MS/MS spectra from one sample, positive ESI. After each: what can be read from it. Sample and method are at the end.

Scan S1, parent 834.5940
184.0722 999 C5H15NO4P+
834.6010 471 C48H85NO8P+ (precursor)
185.0730 60
832.5752 39
831.5868 28
289.0141 27
580.4618 26
650.5235 26
509.3341 23
813.2116 22
184.8936 21
364.1448 21
412.3034 21
449.0992 21
A weak lead: PC 40:6, C48H84NO8P, [M+H]+. A better scan would help confirm this. Confidence 0.65. tR 5.2 min.

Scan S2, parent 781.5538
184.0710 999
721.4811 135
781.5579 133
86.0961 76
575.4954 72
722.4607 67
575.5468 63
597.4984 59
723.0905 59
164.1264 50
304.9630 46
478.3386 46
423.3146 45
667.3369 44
Tentative composition C44H79NO8P+. What was isolated is the M+1 isotope of that ion. Confidence 0.83. tR 4.5 min.

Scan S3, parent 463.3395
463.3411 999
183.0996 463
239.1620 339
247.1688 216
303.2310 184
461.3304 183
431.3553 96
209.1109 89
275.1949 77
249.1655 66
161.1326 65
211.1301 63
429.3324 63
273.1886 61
Candidate ion formulas, none certain: C23H47N2O7+ (81% of fragment height). tR 5.3 min.

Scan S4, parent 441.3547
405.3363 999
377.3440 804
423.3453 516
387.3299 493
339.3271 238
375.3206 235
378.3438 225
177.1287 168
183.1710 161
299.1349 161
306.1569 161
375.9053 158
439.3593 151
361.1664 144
Tentative composition C26H49O5+. A better scan would help confirm this. tR 5.1 min.

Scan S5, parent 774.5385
184.0733 999 C5H15NO4P+
385.2755 378
772.5902 239
774.5389 114 C45H77NO7P+ (precursor)
386.2791 81
185.0748 54
633.5262 54 C43H69O3+
770.5957 54
390.2823 43
391.2813 37
387.3048 34
118.1202 30
771.5468 27
597.4896 27
Tentative composition C45H77NO7P+. Confidence 0.80. tR 5.6 min.

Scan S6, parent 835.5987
184.0722 999 C5H15NO4P+
835.6028 200 C47H84N2O8P+ (precursor)
491.3853 57
491.3219 46 C24H48N2O6P+
185.0766 40
832.5663 40
780.5407 37
344.2999 29
415.2545 25
505.1233 24
692.1042 24
366.2297 23
464.3415 23
186.0753 22
Tentative composition C47H84N2O8P+. tR 5.2 min.

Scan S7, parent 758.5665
184.0729 999 C5H15NO4P+
758.5696 608 C42H81NO8P+ (precursor)
185.0762 84
124.9972 24
A weak lead: PC 34:2, C42H80NO8P, [M+H]+. Confidence 0.54. tR 4.8 min.

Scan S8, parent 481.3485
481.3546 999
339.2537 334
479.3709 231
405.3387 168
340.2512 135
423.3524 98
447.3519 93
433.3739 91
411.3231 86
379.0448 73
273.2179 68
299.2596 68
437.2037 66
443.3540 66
Unknown. tR 5.0 min.

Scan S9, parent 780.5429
184.0721 999
780.5491 201 C42H80NNaO8P+ (precursor)
721.4736 66 C39H71NaO8P+ loss of C3H9N
597.4749 47
185.0778 40
722.4713 28
293.1073 25
86.0977 23
124.9979 23
184.0386 20
438.2141 20
511.0668 20
723.4933 20
747.1610 20
Tentative composition C42H80NNaO8P+. This ion alone may not settle the call. Confidence 0.74. tR 4.9 min.

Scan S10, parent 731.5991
184.0724 999 C5H15NO4P+
185.0767 122
337.2755 97
392.3032 31
563.4302 30
587.5410 29
728.5607 28
524.4003 26
325.1622 23
283.1894 22
729.5793 20
296.1036 19
564.4260 19
381.3290 18
Tentative composition C41H84N2O6P+. A better scan would help confirm this. Confidence 0.79. tR 5.6 min.

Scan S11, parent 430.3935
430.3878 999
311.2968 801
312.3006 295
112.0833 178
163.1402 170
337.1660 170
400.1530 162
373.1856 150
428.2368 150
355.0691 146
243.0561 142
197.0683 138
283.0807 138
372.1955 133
Tentative composition C25H52NO4+. A better scan would help confirm this. tR 4.9 min.

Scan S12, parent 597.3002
337.2731 999 C21H37O3+
264.2363 199
338.2804 174
579.2922 158 C27H48O11P+ loss of H2O
163.0596 152 C6H11O5+
117.1025 136
349.1695 123
578.1908 123
143.1027 120
464.0502 120
400.9595 114
245.2301 101
261.0250 101 C9H9O9+
335.0806 101
Tentative composition C27H50O12P+. A better scan would help confirm this. Confidence 0.54. tR 4.3 min.

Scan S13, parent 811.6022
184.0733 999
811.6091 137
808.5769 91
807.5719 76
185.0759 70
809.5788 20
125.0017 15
Probably PC 38:4, C46H84NO8P, as [M+H]+. What was isolated is the M+1 isotope of that ion. Confidence 0.85. tR 5.9 min.

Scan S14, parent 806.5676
806.5670 999 C46H81NO8P+ (precursor)
184.0735 643
623.5060 200
747.4978 190 C43H72O8P+ loss of C3H9N
624.5028 148
748.4988 108 C42H71NO8P+ loss of C4H10
804.5448 87
146.9823 84 C4H4O4P+
803.5311 56
621.4761 54
601.5222 48 C39H69O4+
86.0963 44 C5H12N+
625.5100 35
185.0828 32
Likely formula C46H80NO8P ([M+H]+, ion C46H81NO8P+). Likely class: Glycerophospholipids. Confidence 0.89. tR 5.4 min.

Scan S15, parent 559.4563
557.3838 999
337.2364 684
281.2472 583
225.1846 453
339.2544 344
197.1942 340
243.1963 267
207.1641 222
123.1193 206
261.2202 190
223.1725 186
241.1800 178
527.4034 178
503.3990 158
No annotation. tR 5.3 min.

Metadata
Source: Homo sapiens
Mass spectrometer: maXis
Preparation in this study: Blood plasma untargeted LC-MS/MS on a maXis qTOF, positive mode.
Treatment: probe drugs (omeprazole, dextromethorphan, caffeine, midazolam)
Time: 005 min after dosing
Method: LC-MS/MS positive mode maXis
Clinical group: before antibiotics
Material: blood plasma
Project: INN - Drug Metabolism Blood
